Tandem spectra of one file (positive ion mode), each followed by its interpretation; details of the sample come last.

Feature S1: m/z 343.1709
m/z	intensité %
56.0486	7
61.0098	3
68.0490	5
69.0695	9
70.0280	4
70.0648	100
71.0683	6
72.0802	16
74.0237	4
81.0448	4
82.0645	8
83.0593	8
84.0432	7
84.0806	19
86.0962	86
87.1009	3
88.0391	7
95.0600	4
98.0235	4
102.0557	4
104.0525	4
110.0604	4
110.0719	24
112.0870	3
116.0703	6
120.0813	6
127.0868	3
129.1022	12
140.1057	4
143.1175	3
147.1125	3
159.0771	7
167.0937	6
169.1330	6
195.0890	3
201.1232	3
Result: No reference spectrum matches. Candidate ion formulas, none certain: C12H27N2O9+, score 0.11. Low-mass fragments fit 159.0771 C6H11N2O3+, 129.1022 C6H13N2O+, 120.0813 C8H10N+, 116.0703 C5H10NO2+, 88.0391 C3H6NO2+, 86.0962 C5H12N+, 84.0806 C5H10N+, 72.0802 C4H10N+, 70.0648 C4H8N+, 69.0695 C5H9+. tR 6.9 min.

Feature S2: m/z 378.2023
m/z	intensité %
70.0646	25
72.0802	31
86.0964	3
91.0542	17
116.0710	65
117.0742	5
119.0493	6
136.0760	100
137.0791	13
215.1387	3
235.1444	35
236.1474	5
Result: Tentatively Tyr-Val-Pro, CC(C)C(NC(=O)C(N)Cc1ccc(O)cc1)C(=O)N1CCCC1C(=O)O or a related isomer (C19H27N3O5, [M+H]+). tR 6.7 min.
Peaks: 70.0646 = C4H8N+ | 72.0802 = C4H10N+ | 91.0542 = C7H7+ | 116.0710 = C5H10NO2+ | 119.0493 = C8H7O+ | 136.0760 = C8H10NO+ | 235.1444 = C13H19N2O2+ (C6H9NO3 lost)
Structure candidates for C19H27N3O5 [M+H]+, most likely first: Tyr-Val-Pro, CC(C)C(NC(=O)C(N)Cc1ccc(O)cc1)C(=O)N1CCCC1C(=O)O 62% | something else 38%

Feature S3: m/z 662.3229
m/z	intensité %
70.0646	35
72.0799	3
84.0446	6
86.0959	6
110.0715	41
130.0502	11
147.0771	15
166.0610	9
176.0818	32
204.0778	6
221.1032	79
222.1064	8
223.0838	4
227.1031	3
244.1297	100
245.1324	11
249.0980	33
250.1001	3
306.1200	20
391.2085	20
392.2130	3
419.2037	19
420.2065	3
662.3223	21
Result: Tentative composition C29H44N9O9+. tR 6.9 min.
Peaks: 70.0646 = C4H8N+ | 84.0446 = C4H6NO+ | 86.0959 = C5H12N+ | 110.0715 = C5H8N3+ | 130.0502 = C5H8NO3+ | 147.0771 = C5H11N2O3+ | 166.0610 = C7H8N3O2+ | 176.0818 = C9H10N3O+ | 204.0778 = C10H10N3O2+ | 221.1032 = C10H13N4O2+ | 662.3223 = C29H44N9O9+ (precursor)

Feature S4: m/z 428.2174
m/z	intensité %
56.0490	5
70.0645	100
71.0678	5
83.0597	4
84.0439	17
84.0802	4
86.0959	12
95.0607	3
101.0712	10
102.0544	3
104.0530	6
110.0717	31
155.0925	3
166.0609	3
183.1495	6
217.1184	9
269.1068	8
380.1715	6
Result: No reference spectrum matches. Formula: undetermined. Low-mass fragments fit 101.0712 C4H9N2O+, 86.0959 C5H12N+, 84.0439 C4H6NO+, 70.0645 C4H8N+, 56.0490 C3H6N+. tR 6.7 min.

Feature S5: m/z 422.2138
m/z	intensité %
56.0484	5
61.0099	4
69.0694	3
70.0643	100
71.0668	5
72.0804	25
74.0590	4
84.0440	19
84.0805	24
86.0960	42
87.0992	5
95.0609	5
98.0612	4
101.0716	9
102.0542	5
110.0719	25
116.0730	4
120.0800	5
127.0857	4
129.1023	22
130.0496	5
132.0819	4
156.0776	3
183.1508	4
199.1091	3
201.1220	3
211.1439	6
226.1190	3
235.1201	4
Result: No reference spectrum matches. Formula: undetermined. Low-mass fragments fit 129.1023 C6H13N2O+, 101.0716 C4H9N2O+, 95.0609 C5H7N2+, 86.0960 C5H12N+, 84.0805 C5H10N+, 84.0440 C4H6NO+, 72.0804 C4H10N+. tR 6.7 min.

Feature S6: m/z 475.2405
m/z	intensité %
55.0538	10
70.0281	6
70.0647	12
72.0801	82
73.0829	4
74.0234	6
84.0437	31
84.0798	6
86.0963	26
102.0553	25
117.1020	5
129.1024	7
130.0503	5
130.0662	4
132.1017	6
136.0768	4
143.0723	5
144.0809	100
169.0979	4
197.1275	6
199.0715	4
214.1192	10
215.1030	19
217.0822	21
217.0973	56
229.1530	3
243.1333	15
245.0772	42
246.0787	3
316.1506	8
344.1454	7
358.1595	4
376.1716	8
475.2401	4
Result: Tentative composition C20H35N4O9+. tR 6.9 min.
Peaks: 55.0538 = C4H7+ | 70.0281 = C3H4NO+ | 70.0647 = C4H8N+ | 72.0801 = C4H10N+ | 74.0234 = C2H4NO2+ | 84.0437 = C4H6NO+ | 86.0963 = C5H12N+ | 102.0553 = C4H8NO2+ | 117.1020 = C5H13N2O+ | 129.1024 = C6H13N2O+ | 130.0503 = C5H8NO3+ | 130.0662 = C9H8N+ | 132.1017 = C6H14NO2+ | 144.0809 = C10H10N+ | 199.0715 = C8H11N2O4+ | 214.1192 = C9H16N3O3+ | 215.1030 = C9H15N2O4+ | 217.0822 = C8H13N2O5+ | 217.0973 = C12H13N2O2+ | 243.1333 = C11H19N2O4+ | 245.0772 = C9H13N2O6+ | 316.1506 = C13H22N3O6+ (C7H13NO3 lost) | 344.1454 = C14H22N3O7+ (C6H13NO2 lost) | 376.1716 = C15H26N3O8+ (C5H9NO lost) | 475.2401 = C20H35N4O9+ (precursor)

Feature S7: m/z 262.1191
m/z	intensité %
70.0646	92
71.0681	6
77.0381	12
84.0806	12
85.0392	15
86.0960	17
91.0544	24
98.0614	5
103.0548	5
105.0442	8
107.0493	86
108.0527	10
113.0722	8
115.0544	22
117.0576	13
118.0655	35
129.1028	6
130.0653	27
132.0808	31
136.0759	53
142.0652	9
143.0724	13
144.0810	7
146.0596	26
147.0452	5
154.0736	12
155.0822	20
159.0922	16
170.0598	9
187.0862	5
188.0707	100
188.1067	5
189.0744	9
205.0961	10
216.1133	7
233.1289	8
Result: Ion C13H16N3O3+, likely [M+H]+ of C13H15N3O3; structure open. tR 6.8 min.
Peaks: 70.0646 = C4H8N+ (C9H8N2O3 lost) | 77.0381 = C6H5+ (C7H11N3O3 lost) | 84.0806 = C5H10N+ (C8H6N2O3 lost) | 85.0392 = C3H5N2O+ (C10H11NO2 lost) | 86.0960 = C5H12N+ (C8H4N2O3 lost) | 91.0544 = C7H7+ (C6H9N3O3 lost) | 103.0548 = C8H7+ (C5H9N3O3 lost) | 105.0442 = C6H5N2+ (C7H11NO3 lost) | 107.0493 = C7H7O+ (C6H9N3O2 lost) | 115.0544 = C9H7+ (C4H9N3O3 lost) | 117.0576 = C8H7N+• | 118.0655 = C8H8N+ (C5H8N2O3 lost) | 130.0653 = C9H8N+ (C4H8N2O3 lost) | 132.0808 = C9H10N+ (C4H6N2O3 lost) | 136.0759 = C8H10NO+ (C5H6N2O2 lost) | 142.0652 = C10H8N+ (C3H8N2O3 lost) | 143.0724 = C10H9N+• | 144.0810 = C10H10N+ (C3H6N2O3 lost) | 146.0596 = C9H8NO+ (C4H8N2O2 lost) | 154.0736 = C7H10N2O2+• | 155.0822 = C7H11N2O2+ (C6H5NO lost) | 159.0922 = C10H11N2+ (C3H5NO3 lost) | 170.0598 = C11H8NO+ (C2H8N2O2 lost) | 187.0862 = C11H11N2O+ (C2H5NO2 lost) | 188.0707 = C11H10NO2+ (C2H6N2O lost) | 188.1067 = C12H14NO+ (CH2N2O2 lost) | 216.1133 = C12H14N3O+ (CH2O2 lost)
Structure candidates for C13H15N3O3 [M+H]+, most likely first: Glycyl-tryptophan, NCC(=O)NC(Cc1c[nH]c2ccccc12)C(=O)O 50% | something else 50%

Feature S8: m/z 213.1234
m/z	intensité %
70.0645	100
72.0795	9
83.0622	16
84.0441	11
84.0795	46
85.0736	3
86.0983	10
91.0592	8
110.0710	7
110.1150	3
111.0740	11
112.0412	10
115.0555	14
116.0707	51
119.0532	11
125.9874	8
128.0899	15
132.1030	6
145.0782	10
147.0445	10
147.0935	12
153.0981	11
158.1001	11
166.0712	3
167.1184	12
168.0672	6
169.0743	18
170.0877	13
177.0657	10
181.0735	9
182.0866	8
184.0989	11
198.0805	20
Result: Ion C10H17N2O3+, likely [M+H]+ of C10H16N2O3; structure open. tR 6.8 min.

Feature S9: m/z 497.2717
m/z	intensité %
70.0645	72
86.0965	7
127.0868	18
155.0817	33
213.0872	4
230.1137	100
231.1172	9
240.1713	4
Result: Tentatively CCC(C)C(NC(=O)C1CCCN1C(=O)CN)C(=O)N1CCCC1C(=O)NC(CC(N)=O)C(=O)O or a related isomer (C22H36N6O7, [M+H]+). tR 6.8 min.
Peaks: 70.0645 = C4H8N+ | 86.0965 = C5H12N+ | 127.0868 = C6H11N2O+ | 155.0817 = C7H11N2O2+ | 213.0872 = C9H13N2O4+ | 230.1137 = C9H16N3O4+ | 240.1713 = C12H22N3O2+
Structure candidates for C22H36N6O7 [M+H]+, most likely first: CCC(C)C(NC(=O)C1CCCN1C(=O)CN)C(=O)N1CCCC1C(=O)NC(CC(N)=O)C(=O)O 20% | CC(C)CC(NC(=O)C1CCCN1C(=O)CN)C(=O)N1CCCC1C(=O)NC(CC(N)=O)C(=O)O (in silico) 6% | something else 74%

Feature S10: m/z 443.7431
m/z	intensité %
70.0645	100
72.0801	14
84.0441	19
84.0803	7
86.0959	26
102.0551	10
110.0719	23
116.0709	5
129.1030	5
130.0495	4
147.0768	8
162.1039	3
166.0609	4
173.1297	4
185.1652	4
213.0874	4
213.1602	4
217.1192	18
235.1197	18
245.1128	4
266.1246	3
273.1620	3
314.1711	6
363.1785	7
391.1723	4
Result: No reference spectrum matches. Formula: undetermined. Low-mass fragments fit 147.0768 C5H11N2O3+, 102.0551 C4H8NO2+, 86.0959 C5H12N+, 84.0803 C5H10N+, 84.0441 C4H6NO+, 70.0645 C4H8N+. tR 6.8 min.

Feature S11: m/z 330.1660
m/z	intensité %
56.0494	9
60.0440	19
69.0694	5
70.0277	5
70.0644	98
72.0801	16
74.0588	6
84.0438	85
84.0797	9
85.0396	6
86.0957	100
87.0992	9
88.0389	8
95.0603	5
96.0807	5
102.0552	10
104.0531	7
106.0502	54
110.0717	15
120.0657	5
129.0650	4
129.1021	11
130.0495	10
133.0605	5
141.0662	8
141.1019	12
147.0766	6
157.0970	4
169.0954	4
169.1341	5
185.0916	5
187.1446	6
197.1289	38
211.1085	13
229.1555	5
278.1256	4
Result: Ion formula C14H24N3O6+; adduct and structure open. A better scan would help confirm this. tR 6.7 min.
Peaks: 56.0494 = C3H6N+ | 60.0440 = C2H6NO+ | 69.0694 = C5H9+ | 70.0644 = C4H8N+ | 72.0801 = C4H10N+ | 84.0438 = C4H6NO+ | 85.0396 = C3H5N2O+ | 86.0957 = C5H12N+ | 88.0389 = C3H6NO2+ | 95.0603 = C5H7N2+ | 96.0807 = C6H10N+ | 102.0552 = C4H8NO2+ | 106.0502 = C3H8NO3+ | 110.0717 = C5H8N3+ | 120.0657 = C4H10NO3+ | 129.0650 = C5H9N2O2+ | 129.1021 = C6H13N2O+ | 130.0495 = C5H8NO3+ | 133.0605 = C4H9N2O3+ (C10H15NO3 lost) | 141.0662 = C6H9N2O2+ (C8H15NO4 lost) | 141.1019 = C7H13N2O+ (C7H11NO5 lost) | 147.0766 = C5H11N2O3+ (C9H13NO3 lost) | 157.0970 = C7H13N2O2+ (C7H11NO4 lost) | 169.1341 = C9H17N2O+ (C5H7NO5 lost) | 185.0916 = C8H13N2O3+ (C6H11NO3 lost) | 187.1446 = C9H19N2O2+ (C5H5NO4 lost) | 197.1289 = C10H17N2O2+ (C4H7NO4 lost) | 211.1085 = C10H15N2O3+ (C4H9NO3 lost) | 229.1555 = C11H21N2O3+ (C3H3NO3 lost)

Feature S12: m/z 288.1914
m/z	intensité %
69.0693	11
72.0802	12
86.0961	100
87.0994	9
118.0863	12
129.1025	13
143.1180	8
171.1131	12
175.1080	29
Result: Tentatively Ile-Gly-Val, CCC(C)C(N)C(=O)NCC(=O)NC(C(=O)O)C(C)C or a related isomer (C13H25N3O4, [M+H]+). Class: Polypeptides. tR 7.0 min.
Peaks: 69.0693 = C5H9+ | 72.0802 = C4H10N+ | 86.0961 = C5H12N+ | 118.0863 = C5H12NO2+ (C8H14N2O2 lost) | 129.1025 = C6H13N2O+ (C7H13NO3 lost) | 143.1180 = C7H15N2O+ (C6H11NO3 lost) | 171.1131 = C8H15N2O2+ (C5H11NO2 lost) | 175.1080 = C7H15N2O3+ (C6H11NO lost)
Structure candidates for C13H25N3O4 [M+H]+, most likely first: Ile-Gly-Val, CCC(C)C(N)C(=O)NCC(=O)NC(C(=O)O)C(C)C 57% | Leu-Gly-Val, CC(C)CC(N)C(=O)NCC(=O)NC(C(=O)O)C(C)C 6% | something else 37%

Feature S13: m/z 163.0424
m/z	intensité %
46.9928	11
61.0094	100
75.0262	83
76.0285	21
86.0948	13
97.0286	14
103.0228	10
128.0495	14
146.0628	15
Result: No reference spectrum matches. Formula: undetermined. tR 6.6 min.

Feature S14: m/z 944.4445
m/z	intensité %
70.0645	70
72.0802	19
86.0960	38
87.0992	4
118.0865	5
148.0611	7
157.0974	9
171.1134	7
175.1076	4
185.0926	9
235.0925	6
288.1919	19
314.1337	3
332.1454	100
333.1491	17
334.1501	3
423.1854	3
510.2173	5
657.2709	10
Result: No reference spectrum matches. Formula: undetermined. Low-mass fragments fit 171.1134 C8H15N2O2+, 157.0974 C7H13N2O2+, 118.0865 C5H12NO2+, 86.0960 C5H12N+, 72.0802 C4H10N+. tR 6.9 min.

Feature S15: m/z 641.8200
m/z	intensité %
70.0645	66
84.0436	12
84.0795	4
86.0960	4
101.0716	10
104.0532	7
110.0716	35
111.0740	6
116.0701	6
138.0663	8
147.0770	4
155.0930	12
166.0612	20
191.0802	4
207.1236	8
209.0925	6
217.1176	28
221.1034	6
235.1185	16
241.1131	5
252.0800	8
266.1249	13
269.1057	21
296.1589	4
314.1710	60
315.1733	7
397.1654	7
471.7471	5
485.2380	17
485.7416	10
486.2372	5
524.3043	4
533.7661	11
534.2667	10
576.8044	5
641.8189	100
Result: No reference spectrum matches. Formula: undetermined. Low-mass fragments fit 155.0930 C6H11N4O+, 147.0770 C5H11N2O3+, 138.0663 C6H8N3O+, 116.0701 C5H10NO2+, 110.0716 C5H8N3+, 101.0716 C4H9N2O+, 86.0960 C5H12N+, 70.0645 C4H8N+. tR 6.7 min.

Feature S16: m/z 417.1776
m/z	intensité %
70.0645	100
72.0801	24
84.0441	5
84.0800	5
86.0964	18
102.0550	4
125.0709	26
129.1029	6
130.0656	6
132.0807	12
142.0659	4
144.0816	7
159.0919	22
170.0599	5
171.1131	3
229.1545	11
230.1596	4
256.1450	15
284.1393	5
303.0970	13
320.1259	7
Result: Likely O=C(O)CC(NC(=O)C(Cc1c[nH]c2ccccc12)NC(=O)C1CCCN1)C(=O)O or a close isomer (C20H24N4O6, [M+H]+). Class: Peptidomimetics. tR 6.8 min.
Peaks: 70.0645 = C4H8N+ | 72.0801 = C4H10N+ | 84.0441 = C4H6NO+ | 84.0800 = C5H10N+ | 86.0964 = C5H12N+ | 102.0550 = C4H8NO2+ | 125.0709 = C6H9N2O+ | 129.1029 = C6H13N2O+ | 130.0656 = C9H8N+ | 132.0807 = C9H10N+ | 144.0816 = C10H10N+ | 159.0919 = C10H11N2+ | 170.0599 = C11H8NO+ | 256.1450 = C15H18N3O+ (C5H7NO5 lost) | 284.1393 = C16H18N3O2+ (C4H7NO4 lost) | 303.0970 = C15H15N2O5+ (C5H10N2O lost)
Structure candidates for C20H24N4O6 [M+H]+, most likely first: O=C(O)CC(NC(=O)C(Cc1c[nH]c2ccccc12)NC(=O)C1CCCN1)C(=O)O 70% | something else 30%

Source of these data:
Organism or sample type: Pseudomonas aeruginosa
Acquired on: timsTOF Pro
Preparation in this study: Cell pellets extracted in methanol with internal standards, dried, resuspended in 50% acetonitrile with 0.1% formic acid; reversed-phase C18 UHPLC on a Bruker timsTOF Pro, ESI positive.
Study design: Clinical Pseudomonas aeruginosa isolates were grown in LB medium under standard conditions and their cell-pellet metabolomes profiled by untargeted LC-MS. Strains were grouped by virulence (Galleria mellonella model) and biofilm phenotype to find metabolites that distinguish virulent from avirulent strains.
Sample: strain: isolate ESP046; material: bacterial cell pellet; extract: methanol; method: reversed-phase C18 LC-MS, ESI positive, timsTOF Pro; medium: LB medium; time: grown to OD600 about 2
Study: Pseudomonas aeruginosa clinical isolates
Tags: Pseudomonas aeruginosa
